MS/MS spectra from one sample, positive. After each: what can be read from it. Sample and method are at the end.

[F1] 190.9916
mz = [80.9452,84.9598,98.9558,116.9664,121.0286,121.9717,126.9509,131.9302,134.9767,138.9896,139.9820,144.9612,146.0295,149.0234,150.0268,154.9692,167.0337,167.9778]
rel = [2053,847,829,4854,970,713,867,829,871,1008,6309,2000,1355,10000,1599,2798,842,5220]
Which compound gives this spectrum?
Likely inorganic or metal-containing ion. (p = 0.80). tR 93 s.

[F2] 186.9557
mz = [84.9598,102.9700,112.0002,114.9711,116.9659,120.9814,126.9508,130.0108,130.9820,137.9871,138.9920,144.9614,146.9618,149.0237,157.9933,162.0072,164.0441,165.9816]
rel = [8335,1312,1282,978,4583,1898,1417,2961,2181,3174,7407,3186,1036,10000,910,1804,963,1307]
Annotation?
Likely inorganic or metal-containing ion. (p = 0.80). tR 94 s.

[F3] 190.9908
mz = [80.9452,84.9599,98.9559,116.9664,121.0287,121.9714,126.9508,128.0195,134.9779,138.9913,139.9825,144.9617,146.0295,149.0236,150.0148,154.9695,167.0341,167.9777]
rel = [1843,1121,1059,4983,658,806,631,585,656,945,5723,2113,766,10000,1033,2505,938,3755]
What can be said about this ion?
Probably not a sample metabolite as such: calcium adduct ion, CaC4H9NO3S+. (p = 0.61). tR 103 s.

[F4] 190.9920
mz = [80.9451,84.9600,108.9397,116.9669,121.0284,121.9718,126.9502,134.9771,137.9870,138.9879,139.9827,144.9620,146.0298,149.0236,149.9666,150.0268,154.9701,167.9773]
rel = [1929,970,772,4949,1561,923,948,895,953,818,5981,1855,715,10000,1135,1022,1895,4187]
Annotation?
Probably not a sample metabolite as such: calcium adduct ion, CaC4H9NO3S+. (p = 0.61). tR 105 s.

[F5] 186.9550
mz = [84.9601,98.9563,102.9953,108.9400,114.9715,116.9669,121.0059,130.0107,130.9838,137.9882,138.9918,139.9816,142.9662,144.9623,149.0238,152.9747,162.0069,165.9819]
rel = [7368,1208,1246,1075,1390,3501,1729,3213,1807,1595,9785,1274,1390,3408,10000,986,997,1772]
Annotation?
Likely inorganic or metal-containing ion. (p = 0.80). tR 106 s.

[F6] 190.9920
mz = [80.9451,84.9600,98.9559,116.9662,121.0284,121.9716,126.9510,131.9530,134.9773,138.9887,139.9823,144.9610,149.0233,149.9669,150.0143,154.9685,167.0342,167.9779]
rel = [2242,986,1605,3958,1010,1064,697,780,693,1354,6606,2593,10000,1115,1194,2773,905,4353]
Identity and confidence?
Probably not a sample metabolite as such: calcium adduct ion, CaC4H9NO3S+. (p = 0.61). tR 110 s.

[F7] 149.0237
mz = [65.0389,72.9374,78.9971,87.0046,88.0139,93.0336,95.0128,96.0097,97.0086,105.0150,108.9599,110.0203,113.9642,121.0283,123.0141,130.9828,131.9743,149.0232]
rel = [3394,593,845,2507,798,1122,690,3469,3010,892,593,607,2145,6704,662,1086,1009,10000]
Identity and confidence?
Fragments with one fitting formula: 95.0128 C5H3O2+. No formula scored well. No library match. tR 115 s.

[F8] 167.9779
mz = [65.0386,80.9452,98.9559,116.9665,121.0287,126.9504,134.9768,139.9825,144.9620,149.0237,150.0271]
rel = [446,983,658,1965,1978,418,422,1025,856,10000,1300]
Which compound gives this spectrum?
Likely inorganic or metal-containing ion. A better scan would help confirm this. (p = 0.76). tR 116 s.

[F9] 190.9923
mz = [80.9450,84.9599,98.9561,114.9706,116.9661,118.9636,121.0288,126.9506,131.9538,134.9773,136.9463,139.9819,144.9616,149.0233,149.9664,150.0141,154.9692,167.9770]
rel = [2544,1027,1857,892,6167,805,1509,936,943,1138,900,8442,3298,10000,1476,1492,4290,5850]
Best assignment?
Likely inorganic or metal-containing ion. (p = 0.80). tR 117 s.

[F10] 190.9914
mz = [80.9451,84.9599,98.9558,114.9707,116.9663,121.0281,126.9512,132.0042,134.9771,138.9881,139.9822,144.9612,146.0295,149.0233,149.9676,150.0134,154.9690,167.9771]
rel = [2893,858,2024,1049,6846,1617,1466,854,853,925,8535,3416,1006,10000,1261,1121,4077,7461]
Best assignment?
Probably not a sample metabolite as such: calcium adduct ion, CaC4H9NO3S+. (p = 0.61). tR 127 s.

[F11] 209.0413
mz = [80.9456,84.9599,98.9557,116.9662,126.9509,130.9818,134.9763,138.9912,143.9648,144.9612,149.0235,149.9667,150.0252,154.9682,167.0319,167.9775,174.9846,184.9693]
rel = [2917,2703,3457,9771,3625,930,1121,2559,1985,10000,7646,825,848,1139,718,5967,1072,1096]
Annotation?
Likely inorganic or metal-containing ion. (p = 0.80). tR 130 s.

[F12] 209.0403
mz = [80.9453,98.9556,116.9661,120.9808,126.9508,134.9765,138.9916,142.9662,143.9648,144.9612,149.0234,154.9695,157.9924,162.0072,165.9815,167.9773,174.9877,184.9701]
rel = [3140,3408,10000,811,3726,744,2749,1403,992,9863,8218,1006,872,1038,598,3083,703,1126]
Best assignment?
Likely inorganic or metal-containing ion. (p = 0.80). tR 132 s.

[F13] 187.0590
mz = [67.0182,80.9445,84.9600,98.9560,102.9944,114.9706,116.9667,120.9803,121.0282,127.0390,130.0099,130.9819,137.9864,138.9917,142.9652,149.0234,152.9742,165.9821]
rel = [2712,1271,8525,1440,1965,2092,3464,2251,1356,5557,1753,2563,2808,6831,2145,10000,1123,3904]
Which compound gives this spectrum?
Ion formula probably C8H11O5+. The call may need more than this one scan. Much of the strong signal is not assigned to this ion. tR 134 s.

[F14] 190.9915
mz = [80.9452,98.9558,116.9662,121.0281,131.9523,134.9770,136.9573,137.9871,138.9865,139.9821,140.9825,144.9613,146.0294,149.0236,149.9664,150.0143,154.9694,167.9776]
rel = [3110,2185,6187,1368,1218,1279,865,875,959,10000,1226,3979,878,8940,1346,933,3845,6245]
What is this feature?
Probably not a sample metabolite as such: calcium adduct ion, CaC4H9NO3S+. (p = 0.61). tR 138 s.

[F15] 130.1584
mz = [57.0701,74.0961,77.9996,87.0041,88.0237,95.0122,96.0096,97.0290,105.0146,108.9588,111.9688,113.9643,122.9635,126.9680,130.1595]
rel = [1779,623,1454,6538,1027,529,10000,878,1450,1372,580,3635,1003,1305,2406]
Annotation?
Composition C8H20N+; not identified further. Much of the strong signal is not assigned to this ion. tR 142 s.

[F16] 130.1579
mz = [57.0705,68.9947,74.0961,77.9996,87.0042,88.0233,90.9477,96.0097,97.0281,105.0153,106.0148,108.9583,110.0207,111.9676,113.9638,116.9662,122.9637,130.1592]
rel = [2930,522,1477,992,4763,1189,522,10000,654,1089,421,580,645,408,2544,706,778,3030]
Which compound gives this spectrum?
Composition C8H20N+; not identified further. Much of the strong signal is not assigned to this ion. tR 143 s.

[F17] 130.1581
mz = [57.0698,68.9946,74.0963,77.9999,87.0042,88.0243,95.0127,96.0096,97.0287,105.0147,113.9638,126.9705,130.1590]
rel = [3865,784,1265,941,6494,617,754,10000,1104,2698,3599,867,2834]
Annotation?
Composition C8H20N+; not identified further. Much of the strong signal is not assigned to this ion. tR 145 s.

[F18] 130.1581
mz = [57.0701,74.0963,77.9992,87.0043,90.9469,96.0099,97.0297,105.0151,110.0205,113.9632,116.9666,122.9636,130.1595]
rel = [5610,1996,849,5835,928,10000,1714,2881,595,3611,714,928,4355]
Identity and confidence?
Composition C8H20N+; not identified further. Much of the strong signal is not assigned to this ion. tR 148 s.

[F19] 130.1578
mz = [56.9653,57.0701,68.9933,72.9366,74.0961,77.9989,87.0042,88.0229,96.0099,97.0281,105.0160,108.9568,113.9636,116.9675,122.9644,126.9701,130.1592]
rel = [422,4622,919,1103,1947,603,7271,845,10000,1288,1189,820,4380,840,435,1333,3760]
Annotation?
Composition C8H20N+; not identified further. Much of the strong signal is not assigned to this ion. tR 151 s.

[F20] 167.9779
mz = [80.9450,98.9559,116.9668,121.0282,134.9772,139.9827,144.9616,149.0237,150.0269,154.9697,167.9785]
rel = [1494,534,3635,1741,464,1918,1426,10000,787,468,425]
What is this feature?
Likely inorganic or metal-containing ion. (p = 0.80). tR 155 s.

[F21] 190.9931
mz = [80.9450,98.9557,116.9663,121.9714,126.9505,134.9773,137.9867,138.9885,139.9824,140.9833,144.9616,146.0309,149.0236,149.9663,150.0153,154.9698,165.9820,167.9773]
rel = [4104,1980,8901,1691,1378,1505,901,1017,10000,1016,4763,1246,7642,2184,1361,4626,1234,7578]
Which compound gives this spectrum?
Likely inorganic or metal-containing ion. (p = 0.80). tR 164 s.

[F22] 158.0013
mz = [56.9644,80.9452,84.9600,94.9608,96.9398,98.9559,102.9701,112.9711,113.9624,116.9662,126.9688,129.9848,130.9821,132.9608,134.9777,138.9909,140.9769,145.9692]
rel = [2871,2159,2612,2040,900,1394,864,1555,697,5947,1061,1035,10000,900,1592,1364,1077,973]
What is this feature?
Likely inorganic or metal-containing ion. (p = 0.80). tR 167 s.

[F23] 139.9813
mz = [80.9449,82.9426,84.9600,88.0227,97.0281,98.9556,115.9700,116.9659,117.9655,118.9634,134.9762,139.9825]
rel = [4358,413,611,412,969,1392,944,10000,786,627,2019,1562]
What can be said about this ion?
Likely inorganic or metal-containing ion. (p = 0.80). tR 170 s.

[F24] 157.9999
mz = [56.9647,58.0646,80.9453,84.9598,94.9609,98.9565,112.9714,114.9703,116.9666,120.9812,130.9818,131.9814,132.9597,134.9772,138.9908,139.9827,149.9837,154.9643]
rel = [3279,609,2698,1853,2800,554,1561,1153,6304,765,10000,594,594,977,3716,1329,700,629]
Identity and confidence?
Likely inorganic or metal-containing ion. (p = 0.80). tR 173 s.

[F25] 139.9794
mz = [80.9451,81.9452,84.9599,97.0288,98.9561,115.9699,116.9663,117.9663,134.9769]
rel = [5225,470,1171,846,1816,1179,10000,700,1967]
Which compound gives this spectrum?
Likely inorganic or metal-containing ion. (p = 0.80). tR 175 s.

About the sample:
Source: Taonia atomaria
Instrument: LCMS-qTOF
Preparation in this study: Algal surface extracted for 5 seconds with methanol; analysed by LC-qTOF mass spectrometry.
Run details: material: algal surface extract; extract: methanol, 5 s surface rinse
Study: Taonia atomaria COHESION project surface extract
